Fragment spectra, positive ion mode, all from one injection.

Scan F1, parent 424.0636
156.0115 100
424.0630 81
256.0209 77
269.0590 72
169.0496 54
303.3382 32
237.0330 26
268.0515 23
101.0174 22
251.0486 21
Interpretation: Likely formula C17H17N3O6S2 ([M+H]+, ion C17H18N3O6S2+). Likely class: Benzene and substituted derivatives. Observed at 417 s.
Fragment ions: 101.0174 C3H5N2S+ | 156.0115 C6H6NO2S+ | 169.0496 C8H9O4+ | 237.0330 C10H9N2O3S+ | 251.0486 C11H11N2O3S+ | 256.0209 C14H8O3S+• | 268.0515 C11H12N2O4S+• | 424.0630 C17H18N3O6S2+ (precursor)

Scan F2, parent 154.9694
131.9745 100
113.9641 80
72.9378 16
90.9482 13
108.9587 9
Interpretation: Likely inorganic or metal-containing ion. Observed at 418 s.

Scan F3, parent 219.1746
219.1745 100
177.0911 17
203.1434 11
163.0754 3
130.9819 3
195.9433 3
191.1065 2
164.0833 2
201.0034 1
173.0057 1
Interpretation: Tentative composition C15H23O+. This spectrum alone may not be enough to confirm it. Observed at 421 s.

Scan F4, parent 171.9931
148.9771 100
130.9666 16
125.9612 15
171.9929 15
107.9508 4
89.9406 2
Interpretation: Likely inorganic or metal-containing ion. Observed at 422 s.

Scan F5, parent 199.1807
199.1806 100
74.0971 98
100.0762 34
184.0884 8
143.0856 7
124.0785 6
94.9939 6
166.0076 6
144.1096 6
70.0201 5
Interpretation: Likely formula C11H22N2O ([M+H]+, ion C11H23N2O+). Observed at 427 s.
Fragment ions: 74.0971 C4H12N+ | 100.0762 C5H10NO+ (loss of C6H13N) | 199.1806 C11H23N2O+ (precursor)
Ranked candidates for C11H22N2O [M+H]+: 0.10 3-cyclohexyl-1,1-diethylurea, CCN(CC)C(=O)NC1CCCCC1 | 0.90 something else

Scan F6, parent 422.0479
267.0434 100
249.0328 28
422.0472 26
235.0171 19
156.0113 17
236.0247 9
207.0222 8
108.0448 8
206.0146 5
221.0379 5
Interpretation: Tentative composition C17H16N3O6S2+. Observed at 446 s.

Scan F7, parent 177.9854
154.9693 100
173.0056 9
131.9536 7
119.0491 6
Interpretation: Likely inorganic or metal-containing ion. Observed at 448 s.

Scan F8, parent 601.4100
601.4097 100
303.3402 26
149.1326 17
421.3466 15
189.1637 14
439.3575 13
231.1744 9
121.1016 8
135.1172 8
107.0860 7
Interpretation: Tentative composition C36H57O7+. Observed at 449 s.
Fragment ions: 107.0860 C8H11+ | 121.1016 C9H13+ | 135.1172 C10H15+ | 149.1326 C11H17+ | 189.1637 C14H21+ | 421.3466 C30H45O+ | 439.3575 C30H47O2+ | 601.4097 C36H57O7+ (precursor)
Ranked candidates for C36H58O8 [M+H-H2O]+: 0.10 CC1(C)CCC2(C(=O)OC3OC(CO)C(O)C(O)C3O)CCC3(C)C(=CCC4C5(C)CCC(O)C(C)(C)C5CCC43C)C2C1 | 0.90 something else

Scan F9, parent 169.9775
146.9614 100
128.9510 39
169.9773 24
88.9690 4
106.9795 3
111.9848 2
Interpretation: Likely inorganic or metal-containing ion. Observed at 453 s.

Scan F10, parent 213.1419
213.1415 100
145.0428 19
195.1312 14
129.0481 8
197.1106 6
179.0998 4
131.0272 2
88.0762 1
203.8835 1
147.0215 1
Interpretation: Mass differences fit H2O to 195.1312. No formula scored well. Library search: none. Observed at 454 s.

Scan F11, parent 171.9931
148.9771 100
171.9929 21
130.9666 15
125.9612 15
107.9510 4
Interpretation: Likely inorganic or metal-containing ion. Observed at 454 s.

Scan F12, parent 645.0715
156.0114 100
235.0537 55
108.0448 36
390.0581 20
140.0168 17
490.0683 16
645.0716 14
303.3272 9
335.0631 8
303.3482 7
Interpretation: Fragments with one fitting formula: 108.0448 C6H6NO+. No formula scored well. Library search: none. Observed at 455 s.

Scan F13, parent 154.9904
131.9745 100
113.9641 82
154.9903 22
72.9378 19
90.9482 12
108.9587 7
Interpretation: Likely inorganic or metal-containing ion. Observed at 456 s.

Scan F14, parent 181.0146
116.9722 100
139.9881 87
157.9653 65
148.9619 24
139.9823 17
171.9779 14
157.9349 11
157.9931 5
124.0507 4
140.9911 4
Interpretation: Likely inorganic or metal-containing ion. Observed at 457 s.

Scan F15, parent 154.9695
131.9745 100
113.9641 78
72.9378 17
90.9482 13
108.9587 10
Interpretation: Likely inorganic or metal-containing ion. Observed at 459 s.

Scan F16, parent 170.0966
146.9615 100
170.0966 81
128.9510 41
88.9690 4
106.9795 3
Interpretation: Tentative composition C12H12N+. Much of the strong signal is not assigned to this ion. Observed at 462 s.

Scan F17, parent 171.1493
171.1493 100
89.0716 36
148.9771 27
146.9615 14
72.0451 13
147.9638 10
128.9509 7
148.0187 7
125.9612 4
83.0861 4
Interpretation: Tentatively 3-Cyclohexyl-1,1-dimethylurea, CN(C)C(=O)NC1CCCCC1 (C9H18N2O, [M+H]+). Observed at 464 s.

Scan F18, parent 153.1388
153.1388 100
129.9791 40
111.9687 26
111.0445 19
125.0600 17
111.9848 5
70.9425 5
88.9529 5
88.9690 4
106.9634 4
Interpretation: Likely inorganic or metal-containing ion. Observed at 465 s.

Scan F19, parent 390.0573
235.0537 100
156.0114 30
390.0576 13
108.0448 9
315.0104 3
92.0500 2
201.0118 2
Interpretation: Likely formula C17H15N3O4S2 ([M+H]+, ion C17H16N3O4S2+). Likely class: Benzene and substituted derivatives. Observed at 465 s.
Fragment ions: 108.0448 C6H6NO+ | 156.0114 C6H6NO2S+ | 235.0537 C11H11N2O2S+ | 390.0576 C17H16N3O4S2+ (precursor)

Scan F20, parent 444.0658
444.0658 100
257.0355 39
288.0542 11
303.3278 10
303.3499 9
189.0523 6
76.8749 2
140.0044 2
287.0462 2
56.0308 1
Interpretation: Likely formula C18H19N3O5S2 ([M+Na]+, ion C18H19N3NaO5S2+). Another ion of the same compound would help confirm this. Observed at 467 s.
Fragment ions: 287.0462 C12H12N2NaO3S+ | 288.0542 C12H13N2NaO3S+• | 444.0658 C18H19N3NaO5S2+ (precursor)

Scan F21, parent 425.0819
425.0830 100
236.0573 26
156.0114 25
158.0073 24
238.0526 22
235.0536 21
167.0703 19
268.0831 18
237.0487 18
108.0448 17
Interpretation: Fragments with one fitting formula: 108.0448 C6H6NO+. No formula scored well. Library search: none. Observed at 467 s.

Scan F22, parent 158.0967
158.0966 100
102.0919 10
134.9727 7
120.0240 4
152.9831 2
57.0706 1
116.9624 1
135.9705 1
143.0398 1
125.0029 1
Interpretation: Fragments with one fitting formula: 57.0706 C4H9+. No formula scored well. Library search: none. Observed at 473 s.

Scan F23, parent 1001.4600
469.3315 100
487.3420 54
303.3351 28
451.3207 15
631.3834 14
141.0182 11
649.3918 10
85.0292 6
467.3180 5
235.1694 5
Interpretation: [M+H]+ of C48H72O22; a weak lead is CC1(C(=O)OC2OC(CO)C(O)C(O)C2O)CCC2(C)CCC3(C)C(=CC(=O)C4C5(C)CCC(OC6OC(C(=O)O)C(O)C(O)C6OC6OC(C(=O)O)C(O)C(O)C6O)C(C)(CO)C5CCC43C)C2C1 or something close to it. Likely class: Prenol lipids. Observed at 476 s.
Fragment ions: 85.0292 C4H5O2+ | 141.0182 C6H5O4+ | 235.1694 C15H23O2+ | 467.3180 C30H43O4+ | 469.3315 C30H45O4+ | 487.3420 C30H47O5+
Ranked candidates for C48H72O22 [M+H]+: 0.16 CC1(C(=O)OC2OC(CO)C(O)C(O)C2O)CCC2(C)CCC3(C)C(=CC(=O)C4C5(C)CCC(OC6OC(C(=O)O)C(O)C(O)C6OC6OC(C(=O)O)C(O)C(O)C6O)C(C)(CO)C5CCC43C)C2C1 | 0.84 something else

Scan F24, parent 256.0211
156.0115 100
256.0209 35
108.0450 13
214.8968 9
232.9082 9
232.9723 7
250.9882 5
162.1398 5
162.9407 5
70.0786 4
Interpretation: Tentatively Sulfathiazole, Nc1ccc(S(=O)(=O)Nc2nccs2)cc1 (C9H9N3O2S2, [M+H]+). Observed at 482 s.
Fragment ions: 108.0450 C6H6NO+ | 156.0115 C6H6NO2S+ | 256.0209 C9H10N3O2S2+ (precursor)
Ranked candidates for C9H9N3O2S2 [M+H]+: 0.64 Sulfathiazole, Nc1ccc(S(=O)(=O)Nc2nccs2)cc1 | 0.36 something else

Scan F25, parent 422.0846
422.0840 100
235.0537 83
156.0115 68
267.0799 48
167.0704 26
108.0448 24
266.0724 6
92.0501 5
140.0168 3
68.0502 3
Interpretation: Likely formula C18H19N3O5S2 ([M+H]+, ion C18H20N3O5S2+). Likely class: Benzene and substituted derivatives. Observed at 484 s.
Fragment ions: 92.0501 C6H6N+ | 108.0448 C6H6NO+ | 156.0115 C6H6NO2S+ | 167.0704 C9H11O3+ | 235.0537 C11H11N2O2S+ | 267.0799 C12H15N2O3S+ | 422.0840 C18H20N3O5S2+ (precursor)

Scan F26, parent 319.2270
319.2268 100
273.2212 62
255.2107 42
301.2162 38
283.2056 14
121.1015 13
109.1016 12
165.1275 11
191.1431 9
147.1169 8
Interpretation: Ion formula C20H31O3+; adduct and structure open. Observed at 487 s.

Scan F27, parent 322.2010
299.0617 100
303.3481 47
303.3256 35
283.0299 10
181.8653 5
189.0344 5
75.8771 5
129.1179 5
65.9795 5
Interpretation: Likely siloxane background ion. Observed at 488 s.

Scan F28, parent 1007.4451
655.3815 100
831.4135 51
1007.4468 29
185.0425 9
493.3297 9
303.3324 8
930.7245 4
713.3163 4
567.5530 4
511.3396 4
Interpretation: Ion formula C48H72NaO21+; adduct and structure open. Observed at 496 s.

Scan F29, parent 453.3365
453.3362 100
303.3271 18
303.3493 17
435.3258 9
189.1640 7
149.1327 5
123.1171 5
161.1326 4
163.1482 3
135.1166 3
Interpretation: Tentative composition C30H45O3+. Observed at 498 s.

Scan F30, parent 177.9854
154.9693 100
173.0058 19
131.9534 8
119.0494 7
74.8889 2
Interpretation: Likely inorganic or metal-containing ion. Observed at 499 s.

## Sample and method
Acquired on: Orbitrap QExactive HF
Preparation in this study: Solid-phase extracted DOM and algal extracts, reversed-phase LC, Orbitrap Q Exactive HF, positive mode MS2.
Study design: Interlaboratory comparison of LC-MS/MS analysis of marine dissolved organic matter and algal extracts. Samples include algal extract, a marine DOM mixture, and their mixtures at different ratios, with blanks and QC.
Run type: pooled QC
Study: DOM Interlab-LCMS 2021 - lab15
MassIVE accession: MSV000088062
